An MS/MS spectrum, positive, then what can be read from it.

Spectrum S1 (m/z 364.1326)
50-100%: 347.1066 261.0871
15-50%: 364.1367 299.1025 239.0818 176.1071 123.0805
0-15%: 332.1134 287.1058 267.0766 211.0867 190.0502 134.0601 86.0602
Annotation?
Tentative composition C17H22N3O4S+. tR 312 s.
Peak formulas, by exact mass: 364.1367: precursor | 347.1066: C17H19N2O4S+ | 299.1025: C16H15N2O4+ | 287.1058: C12H19N2O4S+ | 267.0766: C15H11N2O3+ | 261.0871: C13H13N2O4+ | 239.0818: C14H11N2O2+ | 211.0867: C13H11N2O+ | 190.0502: C10H8NO3+ | 176.1071: C11H14NO+ | 134.0601: C8H8NO+ | 123.0805: C8H11O+ | 86.0602: C4H8NO+

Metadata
Source given for the study: environmental samples
Acquired on: Q Exactive
Material: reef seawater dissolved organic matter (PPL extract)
Setting: coral reef, Moorea
Extract: solid-phase extraction (PPL)
Project: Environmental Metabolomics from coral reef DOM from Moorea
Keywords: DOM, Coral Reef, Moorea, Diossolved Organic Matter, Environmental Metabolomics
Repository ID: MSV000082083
